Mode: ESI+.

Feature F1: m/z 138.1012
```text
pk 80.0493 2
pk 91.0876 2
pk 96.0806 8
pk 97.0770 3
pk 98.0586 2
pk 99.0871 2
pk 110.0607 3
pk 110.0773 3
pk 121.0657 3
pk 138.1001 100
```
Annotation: Ion formula C7H12N3+; adduct and structure open. This scan alone may not settle the call. RT 14.6 min.

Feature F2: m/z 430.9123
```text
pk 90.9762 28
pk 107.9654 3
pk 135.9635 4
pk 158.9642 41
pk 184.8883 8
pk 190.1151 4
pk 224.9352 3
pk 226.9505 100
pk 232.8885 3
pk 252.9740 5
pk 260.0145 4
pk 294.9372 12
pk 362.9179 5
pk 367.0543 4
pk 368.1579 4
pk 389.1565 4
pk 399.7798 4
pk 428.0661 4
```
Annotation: Likely inorganic or metal-containing ion. Confidence 0.80. RT 14.6 min.

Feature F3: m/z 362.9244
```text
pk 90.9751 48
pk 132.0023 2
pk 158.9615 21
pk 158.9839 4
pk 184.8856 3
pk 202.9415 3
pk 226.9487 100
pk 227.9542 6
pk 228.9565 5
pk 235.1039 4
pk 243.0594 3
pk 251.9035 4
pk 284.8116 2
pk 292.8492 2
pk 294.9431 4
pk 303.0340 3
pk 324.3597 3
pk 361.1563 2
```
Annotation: Likely inorganic or metal-containing ion. Confidence 0.80. RT 14.6 min.

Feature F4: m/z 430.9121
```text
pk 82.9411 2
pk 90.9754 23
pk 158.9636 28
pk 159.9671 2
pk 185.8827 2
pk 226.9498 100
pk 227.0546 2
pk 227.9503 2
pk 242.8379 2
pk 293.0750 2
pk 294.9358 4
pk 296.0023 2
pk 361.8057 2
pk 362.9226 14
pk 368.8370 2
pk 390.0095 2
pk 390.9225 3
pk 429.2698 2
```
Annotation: Likely inorganic or metal-containing ion. Confidence 0.80. RT 14.6 min.

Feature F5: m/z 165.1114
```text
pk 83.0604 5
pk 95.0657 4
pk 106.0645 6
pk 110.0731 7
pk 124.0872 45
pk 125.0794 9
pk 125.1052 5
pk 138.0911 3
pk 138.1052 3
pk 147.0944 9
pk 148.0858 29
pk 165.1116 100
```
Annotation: Low-mass fragments fit 106.0645 C7H8N+, 83.0604 C4H7N2+. No confident formula. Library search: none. RT 14.6 min.

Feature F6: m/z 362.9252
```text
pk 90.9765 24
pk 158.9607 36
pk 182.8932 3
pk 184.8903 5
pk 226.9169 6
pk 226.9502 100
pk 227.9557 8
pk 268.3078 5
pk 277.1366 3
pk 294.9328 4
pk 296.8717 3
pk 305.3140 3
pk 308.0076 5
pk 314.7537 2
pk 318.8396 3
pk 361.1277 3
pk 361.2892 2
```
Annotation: Likely inorganic or metal-containing ion. Confidence 0.80. RT 14.6 min.

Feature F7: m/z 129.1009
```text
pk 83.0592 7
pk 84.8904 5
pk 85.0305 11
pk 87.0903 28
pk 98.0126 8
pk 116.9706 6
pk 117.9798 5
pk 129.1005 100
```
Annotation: Best ion formula, uncertain: C6H13N2O+. This scan alone may not settle the call. RT 14.6 min.

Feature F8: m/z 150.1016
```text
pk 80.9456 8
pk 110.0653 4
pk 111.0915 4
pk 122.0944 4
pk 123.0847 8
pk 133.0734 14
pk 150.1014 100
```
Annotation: Best ion formula, uncertain: C8H12N3+. This scan alone may not settle the call. RT 14.6 min.

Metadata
Species: Citrus sinensis
Acquired on: maXis 4G
Preparation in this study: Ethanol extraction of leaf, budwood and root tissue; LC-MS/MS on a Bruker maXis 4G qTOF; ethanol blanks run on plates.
Setting: orchard grove
Genotype: rootstock Cleopatra Mandarin
Extract: ethanol
Material: Leaf
Strain: Temple scion
Disease rating: 3
Dataset: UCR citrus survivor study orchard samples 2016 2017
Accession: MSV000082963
